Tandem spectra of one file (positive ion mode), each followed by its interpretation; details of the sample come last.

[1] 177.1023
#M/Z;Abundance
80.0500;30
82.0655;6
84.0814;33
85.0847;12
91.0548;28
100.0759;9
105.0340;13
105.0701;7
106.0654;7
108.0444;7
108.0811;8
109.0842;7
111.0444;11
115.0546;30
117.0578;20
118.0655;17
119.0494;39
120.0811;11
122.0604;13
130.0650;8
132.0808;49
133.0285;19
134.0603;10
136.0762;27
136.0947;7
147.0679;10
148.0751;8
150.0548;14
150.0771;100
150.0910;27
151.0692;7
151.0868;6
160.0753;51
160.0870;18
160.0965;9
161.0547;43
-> Ion formula probably C10H13N2O+. Eluted at 3.5 min.
Peak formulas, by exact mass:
  160.0753 C10H10NO+
  151.0868 C8H11N2O+
  150.0910 C9H12NO+
  148.0751 C9H10NO+
  136.0762 C8H10NO+
  134.0603 C8H8NO+
  132.0808 C9H10N+
  130.0650 C9H8N+
  122.0604 C7H8NO+
  120.0811 C8H10N+
  119.0494 C8H7O+
  118.0655 C8H8N+
  117.0578 C8H7N+•
  115.0546 C9H7+
  108.0811 C7H10N+
  108.0444 C6H6NO+
  106.0654 C7H8N+
  105.0701 C8H9+
  105.0340 C7H5O+
  100.0759 C5H10NO+
  91.0548 C7H7+
  84.0814 C5H10N+
  82.0655 C5H8N+
  80.0500 C5H6N+

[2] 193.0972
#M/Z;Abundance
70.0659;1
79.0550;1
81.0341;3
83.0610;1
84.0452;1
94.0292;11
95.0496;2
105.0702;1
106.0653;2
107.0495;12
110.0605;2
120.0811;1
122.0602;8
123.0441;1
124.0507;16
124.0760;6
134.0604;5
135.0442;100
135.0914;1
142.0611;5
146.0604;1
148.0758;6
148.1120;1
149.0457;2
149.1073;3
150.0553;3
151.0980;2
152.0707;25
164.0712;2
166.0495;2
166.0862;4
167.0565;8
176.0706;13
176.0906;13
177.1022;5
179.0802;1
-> Composition C10H13N2O2+; not identified further. A better scan would help confirm this. Eluted at 3.6 min.
Peak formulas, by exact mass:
  176.0706 C10H10NO2+
  152.0707 C8H10NO2+
  148.0758 C9H10NO+
  135.0442 C8H7O2+
  134.0604 C8H8NO+
  124.0760 C7H10NO+
  122.0602 C7H8NO+
  107.0495 C7H7O+
  94.0292 C5H4NO+

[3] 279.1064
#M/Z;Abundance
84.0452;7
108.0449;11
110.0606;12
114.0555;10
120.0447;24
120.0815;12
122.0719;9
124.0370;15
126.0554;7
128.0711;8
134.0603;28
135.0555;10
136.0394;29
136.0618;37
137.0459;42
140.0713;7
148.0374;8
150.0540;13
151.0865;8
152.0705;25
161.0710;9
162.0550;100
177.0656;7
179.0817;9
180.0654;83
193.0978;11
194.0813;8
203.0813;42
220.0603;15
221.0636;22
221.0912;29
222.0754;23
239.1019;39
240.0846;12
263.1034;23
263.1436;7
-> Ion formula probably C10H16N4NaO4+. This ion alone may not settle the call. Eluted at 3.7 min.
Peak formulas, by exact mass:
  193.0978 C10H13N2O2+
  180.0654 C9H10NO3+
  179.0817 C9H11N2O2+
  177.0656 C9H9N2O2+
  162.0550 C9H8NO2+
  161.0710 C9H9N2O+
  152.0705 C8H10NO2+
  151.0865 C8H11N2O+
  150.0540 C6H6N4O+•
  148.0374 C6H7NNaO2+
  140.0713 C7H10NO2+
  137.0459 C5H5N4O+
  136.0394 C7H6NO2+
  135.0555 C7H7N2O+
  134.0603 C8H8NO+
  128.0711 C6H10NO2+
  126.0554 C6H8NO2+
  124.0370 C4H7NNaO2+
  122.0719 C6H8N3+
  120.0815 C8H10N+
  120.0447 C7H6NO+
  114.0555 C5H8NO2+
  110.0606 C6H8NO+
  108.0449 C6H6NO+
  84.0452 C4H6NO+

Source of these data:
Acquired on: Q Exactive
Run type: medium control
Medium: YMS
Extract: methanol
Project: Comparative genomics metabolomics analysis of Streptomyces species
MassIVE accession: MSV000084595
